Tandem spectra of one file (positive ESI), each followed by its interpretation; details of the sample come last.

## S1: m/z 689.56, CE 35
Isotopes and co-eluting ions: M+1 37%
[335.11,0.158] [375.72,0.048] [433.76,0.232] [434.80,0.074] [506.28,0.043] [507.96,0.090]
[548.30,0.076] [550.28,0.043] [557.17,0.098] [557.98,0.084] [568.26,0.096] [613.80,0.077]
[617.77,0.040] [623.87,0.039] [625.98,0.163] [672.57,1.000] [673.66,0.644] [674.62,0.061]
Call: Likely inorganic or metal-containing ion. It comes off at 4901 s.

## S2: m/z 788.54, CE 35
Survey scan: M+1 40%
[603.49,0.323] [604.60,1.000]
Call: Likely formula C42H78NO10P ([M+H]+, ion C42H79NO10P+). A better scan would help confirm this. It comes off at 4902 s.

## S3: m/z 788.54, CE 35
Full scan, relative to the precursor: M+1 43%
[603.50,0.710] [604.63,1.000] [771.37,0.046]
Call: Ion formula probably C42H79NO10P+. It comes off at 4904 s.

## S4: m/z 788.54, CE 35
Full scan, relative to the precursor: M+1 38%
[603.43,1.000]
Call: Ion formula probably C42H79NO10P+. A better scan would help confirm this. It comes off at 4916 s.

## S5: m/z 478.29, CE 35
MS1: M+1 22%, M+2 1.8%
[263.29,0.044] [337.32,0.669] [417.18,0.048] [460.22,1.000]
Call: Ion formula probably C23H45NO7P+. A better scan would help confirm this. It comes off at 4916 s.

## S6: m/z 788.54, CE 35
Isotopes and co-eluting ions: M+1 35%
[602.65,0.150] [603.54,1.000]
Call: Ion formula probably C42H79NO10P+. It comes off at 4918 s.

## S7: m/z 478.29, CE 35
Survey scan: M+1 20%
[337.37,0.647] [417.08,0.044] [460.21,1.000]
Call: Ion formula probably C23H45NO7P+. A better scan would help confirm this. It comes off at 4921 s.

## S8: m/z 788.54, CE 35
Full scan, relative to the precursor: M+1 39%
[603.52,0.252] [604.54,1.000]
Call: Likely formula C42H78NO10P ([M+H]+, ion C42H79NO10P+). It comes off at 4924 s.

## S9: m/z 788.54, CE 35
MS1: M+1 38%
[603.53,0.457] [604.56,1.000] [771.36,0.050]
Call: Likely formula C42H78NO10P ([M+H]+, ion C42H79NO10P+). It comes off at 4926 s.

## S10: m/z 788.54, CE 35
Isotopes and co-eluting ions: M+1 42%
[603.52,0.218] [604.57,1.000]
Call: Ion formula probably C42H79NO10P+. It comes off at 4929 s.

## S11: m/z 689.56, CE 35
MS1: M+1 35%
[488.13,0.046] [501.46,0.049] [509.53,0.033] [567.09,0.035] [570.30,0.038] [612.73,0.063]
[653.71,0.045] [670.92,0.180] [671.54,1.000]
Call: Likely inorganic or metal-containing ion. It comes off at 4936 s.

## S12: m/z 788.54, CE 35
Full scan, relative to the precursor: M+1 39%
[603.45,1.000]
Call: Ion formula probably C42H79NO10P+. A better scan would help confirm this. It comes off at 4944 s.

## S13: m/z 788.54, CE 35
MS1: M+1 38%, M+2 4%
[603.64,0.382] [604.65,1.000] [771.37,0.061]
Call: Ion formula probably C42H79NO10P+. A better scan would help confirm this. It comes off at 4950 s.

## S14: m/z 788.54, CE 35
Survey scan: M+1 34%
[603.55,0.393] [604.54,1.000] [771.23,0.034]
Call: Likely formula C42H78NO10P ([M+H]+, ion C42H79NO10P+). It comes off at 4953 s.

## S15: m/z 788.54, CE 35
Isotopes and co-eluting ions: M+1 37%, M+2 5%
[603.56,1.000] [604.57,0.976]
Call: Ion formula probably C42H79NO10P+. It comes off at 4955 s.

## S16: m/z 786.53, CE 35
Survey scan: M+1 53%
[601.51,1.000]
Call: Ion formula probably C42H77NO10P+. It comes off at 4956 s.

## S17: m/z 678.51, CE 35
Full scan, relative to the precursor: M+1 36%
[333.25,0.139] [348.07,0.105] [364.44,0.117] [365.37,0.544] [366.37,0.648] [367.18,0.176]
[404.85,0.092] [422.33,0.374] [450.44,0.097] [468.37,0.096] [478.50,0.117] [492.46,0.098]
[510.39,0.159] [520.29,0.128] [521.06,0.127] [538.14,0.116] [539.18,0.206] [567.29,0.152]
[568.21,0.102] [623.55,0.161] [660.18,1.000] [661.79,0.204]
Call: Ion formula probably C36H73NO8P+. It comes off at 4959 s.

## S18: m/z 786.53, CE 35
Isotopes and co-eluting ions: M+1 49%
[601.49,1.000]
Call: Ion formula probably C42H77NO10P+. A better scan would help confirm this. It comes off at 4961 s.

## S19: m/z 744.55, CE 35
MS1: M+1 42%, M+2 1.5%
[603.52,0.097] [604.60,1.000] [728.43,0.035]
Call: Ion formula probably C41H77NO8P+. What was isolated is the M+2 isotope of that ion. It comes off at 4964 s.

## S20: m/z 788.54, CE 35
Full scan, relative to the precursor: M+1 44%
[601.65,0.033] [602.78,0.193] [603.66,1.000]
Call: Ion formula probably C42H79NO10P+. A better scan would help confirm this. It comes off at 4966 s.

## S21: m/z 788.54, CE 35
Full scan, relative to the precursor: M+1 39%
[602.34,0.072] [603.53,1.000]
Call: Ion formula probably C42H79NO10P+. Likely class: Glycerophospholipids. It comes off at 4970 s.

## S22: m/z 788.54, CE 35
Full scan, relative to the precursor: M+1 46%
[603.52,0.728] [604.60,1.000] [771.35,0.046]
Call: Ion formula probably C42H79NO10P+. It comes off at 4977 s.

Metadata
Listed for the study as a whole: food metagenome, blank sample
Mass spectrometer: LTQ-FT (Thermo Fisher Scientific)
Sample: organism: food metagenome; food: Bread
Data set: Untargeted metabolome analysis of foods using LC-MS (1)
